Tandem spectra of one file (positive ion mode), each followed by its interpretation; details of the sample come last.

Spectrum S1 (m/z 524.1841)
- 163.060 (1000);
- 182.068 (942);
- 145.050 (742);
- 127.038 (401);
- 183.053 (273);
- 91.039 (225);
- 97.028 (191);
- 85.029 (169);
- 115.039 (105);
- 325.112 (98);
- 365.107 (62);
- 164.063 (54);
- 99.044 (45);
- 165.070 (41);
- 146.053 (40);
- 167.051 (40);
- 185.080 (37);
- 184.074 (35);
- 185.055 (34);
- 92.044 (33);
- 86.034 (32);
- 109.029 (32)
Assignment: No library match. No confident formula. Fragments with one fitting formula: 91.039 C3H7O3+, 85.029 C4H5O2+. Eluted at 0.5 min.

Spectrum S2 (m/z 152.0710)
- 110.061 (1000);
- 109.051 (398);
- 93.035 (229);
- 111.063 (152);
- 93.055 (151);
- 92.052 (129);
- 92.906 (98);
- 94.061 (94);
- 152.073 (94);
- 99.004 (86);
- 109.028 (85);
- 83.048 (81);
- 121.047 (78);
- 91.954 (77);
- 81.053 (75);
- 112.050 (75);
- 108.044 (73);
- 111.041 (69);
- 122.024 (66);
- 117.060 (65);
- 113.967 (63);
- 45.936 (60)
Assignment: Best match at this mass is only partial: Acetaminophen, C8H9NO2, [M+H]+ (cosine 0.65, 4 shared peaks). Ranked ion formulas (unconfirmed): C8H10NO2+ (45% of fragment height). Top candidate: [M+H]+ of C8H9NO2. Assuming C8H10NO2+: peaks explained: 122.024 C6H4NO2+, 110.061 C6H8NO+, 109.028 C6H5O2+, 108.044 C6H6NO+, 93.035 C6H5O+, 83.048 C5H7O+. Neutral losses: C2H2O to 110.061. Eluted at 0.9 min.

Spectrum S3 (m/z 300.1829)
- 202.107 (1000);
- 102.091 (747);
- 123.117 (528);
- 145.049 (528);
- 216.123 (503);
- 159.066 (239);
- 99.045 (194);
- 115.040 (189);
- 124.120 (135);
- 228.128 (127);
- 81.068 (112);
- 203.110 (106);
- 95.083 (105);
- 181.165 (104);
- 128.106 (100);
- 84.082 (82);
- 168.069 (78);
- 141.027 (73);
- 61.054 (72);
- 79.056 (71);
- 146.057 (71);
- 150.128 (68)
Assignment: Tentative composition C15H26NO5+. This scan alone may not settle the call. Eluted at 3.1 min.
Fragment ions: 216.123: C10H18NO4+ (loss of C5H8O) | 202.107: C9H16NO4+ (loss of C6H10O) | 159.066: C7H11O4+ | 150.128: C10H16N+ | 145.049: C6H9O4+ | 128.106: C7H14NO+ | 123.117: C9H15+ | 115.040: C5H7O3+ | 102.091: C5H12NO+ | 99.045: C5H7O2+ | 84.082: C5H10N+ | 79.056: C6H7+

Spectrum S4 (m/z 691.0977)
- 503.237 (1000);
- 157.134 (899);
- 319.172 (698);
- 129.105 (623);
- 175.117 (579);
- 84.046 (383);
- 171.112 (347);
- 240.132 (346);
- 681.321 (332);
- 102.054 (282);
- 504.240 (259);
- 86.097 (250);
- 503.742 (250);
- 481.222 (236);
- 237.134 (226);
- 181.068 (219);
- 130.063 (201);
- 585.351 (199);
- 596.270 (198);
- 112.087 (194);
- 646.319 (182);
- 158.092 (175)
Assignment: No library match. No confident formula. Fragments with one fitting formula: 102.054 C4H8NO2+, 86.097 C5H12N+, 84.046 C4H6NO+. Often a marker: 86.097 (leucine or isoleucine immonium), 84.046 (glutamate or glutamine fragment); isomers are possible. Eluted at 3.2 min.

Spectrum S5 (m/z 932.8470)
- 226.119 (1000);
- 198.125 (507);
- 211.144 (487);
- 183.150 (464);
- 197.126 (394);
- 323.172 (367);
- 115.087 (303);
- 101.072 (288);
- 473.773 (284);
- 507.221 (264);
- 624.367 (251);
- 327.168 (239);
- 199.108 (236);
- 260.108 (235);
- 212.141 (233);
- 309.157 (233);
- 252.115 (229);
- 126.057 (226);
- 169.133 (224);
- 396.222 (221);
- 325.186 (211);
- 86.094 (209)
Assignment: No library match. No confident formula. Fragments with one fitting formula: 115.087 C5H11N2O+, 101.072 C4H9N2O+. Eluted at 4.9 min.

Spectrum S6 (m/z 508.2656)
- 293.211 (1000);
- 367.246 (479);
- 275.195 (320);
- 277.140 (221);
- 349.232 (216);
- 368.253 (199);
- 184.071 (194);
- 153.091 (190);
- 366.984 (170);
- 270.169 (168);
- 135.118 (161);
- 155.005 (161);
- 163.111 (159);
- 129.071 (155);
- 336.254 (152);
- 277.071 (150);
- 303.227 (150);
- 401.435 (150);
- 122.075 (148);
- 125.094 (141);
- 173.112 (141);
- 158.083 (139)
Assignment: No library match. No confident formula. Neutral losses: C2H8NO4P to 367.246. Fragments with one fitting formula: 135.118 C10H15+, 129.071 C10H9+. Eluted at 5.2 min.

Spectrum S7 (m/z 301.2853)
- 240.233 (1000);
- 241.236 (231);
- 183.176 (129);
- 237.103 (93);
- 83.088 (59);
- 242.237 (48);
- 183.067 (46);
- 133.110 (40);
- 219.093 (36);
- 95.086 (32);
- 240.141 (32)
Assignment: Likely lauramidopropyl dimethylamine oxide, CCCCCCCCCCCC(=O)NCCC[N+](C)(C)[O-] or a close isomer (C17H36N2O2, [M+H]+). Eluted at 5.4 min.
Fragment ions: 240.233: C15H30NO+ (loss of C2H7NO) | 183.176: C12H23O+
Possible structures for C17H36N2O2 [M+H]+ (probability): lauramidopropyl dimethylamine oxide, CCCCCCCCCCCC(=O)NCCC[N+](C)(C)[O-] (71%) | something else (29%)

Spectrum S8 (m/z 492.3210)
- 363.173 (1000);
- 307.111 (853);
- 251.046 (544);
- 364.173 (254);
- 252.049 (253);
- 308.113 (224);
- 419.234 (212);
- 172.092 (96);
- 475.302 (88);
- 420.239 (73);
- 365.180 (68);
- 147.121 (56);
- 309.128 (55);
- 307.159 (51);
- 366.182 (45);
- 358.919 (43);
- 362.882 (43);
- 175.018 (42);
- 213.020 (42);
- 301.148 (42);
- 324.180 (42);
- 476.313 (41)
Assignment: [M+NH4]+ of C28H43O4P; best candidate, uncertain: bis(2,4-ditert-butylphenyl) hydrogen phosphate, CC(C)(C)c1ccc(OP(=O)(O)Oc2ccc(C(C)(C)C)cc2C(C)(C)C)c(C(C)(C)C)c1. Eluted at 8.3 min.
Fragment ions: 475.302: C28H44O4P+ (loss of NH3) | 419.234: C24H36O4P+ (loss of C4H11N) | 366.182: C19H29NO4P+ | 363.173: C20H28O4P+ | 309.128: C16H22O4P+ | 307.111: C16H20O4P+ | 251.046: C12H12O4P+
Possible structures for C28H43O4P [M+NH4]+ (probability): bis(2,4-ditert-butylphenyl) hydrogen phosphate, CC(C)(C)c1ccc(OP(=O)(O)Oc2ccc(C(C)(C)C)cc2C(C)(C)C)c(C(C)(C)C)c1 (60%) | bis(2,6-ditert-butylphenyl) hydrogen phosphate, CC(C)(C)c1cccc(C(C)(C)C)c1OP(=O)(O)Oc1c(C(C)(C)C)cccc1C(C)(C)C (4%) | bis(3,5-ditert-butylphenyl) hydrogen phosphate, CC(C)(C)c1cc(OP(=O)(O)Oc2cc(C(C)(C)C)cc(C(C)(C)C)c2)cc(C(C)(C)C)c1 (3%) | something else (33%)

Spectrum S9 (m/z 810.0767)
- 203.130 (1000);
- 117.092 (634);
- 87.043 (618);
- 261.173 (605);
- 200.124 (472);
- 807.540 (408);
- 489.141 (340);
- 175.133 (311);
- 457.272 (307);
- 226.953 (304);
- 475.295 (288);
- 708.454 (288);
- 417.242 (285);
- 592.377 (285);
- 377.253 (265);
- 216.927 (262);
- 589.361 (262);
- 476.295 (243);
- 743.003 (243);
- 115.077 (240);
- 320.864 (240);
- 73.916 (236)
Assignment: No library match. No confident formula. Fragments with one fitting formula: 115.077 C6H11O2+, 87.043 C4H7O2+. Eluted at 10.1 min.

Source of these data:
Species: Homo sapiens
MS platform: maXis
Study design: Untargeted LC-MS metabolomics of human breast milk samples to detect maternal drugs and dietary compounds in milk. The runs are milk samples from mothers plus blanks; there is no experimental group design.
Sample: method: RPLC positive mode, maXis impact HD; material: breast milk
Study: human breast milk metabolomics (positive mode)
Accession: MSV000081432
